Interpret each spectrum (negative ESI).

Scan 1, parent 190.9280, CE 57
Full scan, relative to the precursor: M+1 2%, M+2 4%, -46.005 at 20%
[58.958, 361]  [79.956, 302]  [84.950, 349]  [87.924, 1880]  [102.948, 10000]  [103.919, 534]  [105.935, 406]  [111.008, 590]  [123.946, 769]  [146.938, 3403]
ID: Likely inorganic or metal-containing ion. Observed at 0.4 min.

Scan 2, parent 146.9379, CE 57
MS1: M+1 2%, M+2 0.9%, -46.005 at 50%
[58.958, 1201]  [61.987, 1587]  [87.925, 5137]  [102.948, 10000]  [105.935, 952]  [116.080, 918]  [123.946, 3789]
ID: Likely inorganic or metal-containing ion. Observed at 0.4 min.

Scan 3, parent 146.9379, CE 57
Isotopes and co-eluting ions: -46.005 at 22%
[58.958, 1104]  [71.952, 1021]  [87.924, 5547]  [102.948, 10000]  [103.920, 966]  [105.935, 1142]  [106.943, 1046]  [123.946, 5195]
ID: Likely inorganic or metal-containing ion. Observed at 0.5 min.

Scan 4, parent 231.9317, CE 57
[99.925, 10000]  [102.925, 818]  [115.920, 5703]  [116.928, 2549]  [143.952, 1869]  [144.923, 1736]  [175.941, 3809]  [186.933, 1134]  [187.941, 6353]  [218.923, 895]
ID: Likely inorganic or metal-containing ion. Observed at 0.5 min.

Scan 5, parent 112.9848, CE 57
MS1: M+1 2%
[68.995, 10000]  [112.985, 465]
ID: [M-H]- of C2HF3O2, probably Trifluoroacetic acid, O=C(O)C(F)(F)F. This scan alone may not settle the call. Observed at 0.5 min.
Chance of each structure for C2HF3O2 [M-H]-: Trifluoroacetic acid, O=C(O)C(F)(F)F, p=0.77 | other, p=0.23
Annotated peaks: 112.985 C2F3O2- (precursor) | 68.995 CF3-

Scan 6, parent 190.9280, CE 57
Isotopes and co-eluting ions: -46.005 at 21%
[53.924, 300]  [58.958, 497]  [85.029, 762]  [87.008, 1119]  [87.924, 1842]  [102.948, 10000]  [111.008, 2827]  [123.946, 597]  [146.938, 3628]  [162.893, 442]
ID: Likely inorganic or metal-containing ion. Observed at 0.5 min.

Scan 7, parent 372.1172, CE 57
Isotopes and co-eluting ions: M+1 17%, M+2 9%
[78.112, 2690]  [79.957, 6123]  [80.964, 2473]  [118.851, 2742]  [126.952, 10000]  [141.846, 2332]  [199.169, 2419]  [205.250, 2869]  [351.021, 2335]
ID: Unknown. Observed at 0.5 min.

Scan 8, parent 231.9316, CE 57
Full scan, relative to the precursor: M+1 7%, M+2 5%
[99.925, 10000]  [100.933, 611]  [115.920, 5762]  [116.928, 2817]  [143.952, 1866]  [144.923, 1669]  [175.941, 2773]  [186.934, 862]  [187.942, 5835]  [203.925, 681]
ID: Likely inorganic or metal-containing ion. Observed at 0.5 min.

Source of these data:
MS platform: Thermo Q Exactive HF hybrid Orbitrap
Sample: material: bacterial growth medium; dose: 20 µM; medium: Brain Heart Infusion; treatment: Pinacidilmonohydrate; run type: medium control; chromatography: HILIC; ACQUITY UPLC BEH Amide (150 x 2.1mm,1.7um)
Dataset: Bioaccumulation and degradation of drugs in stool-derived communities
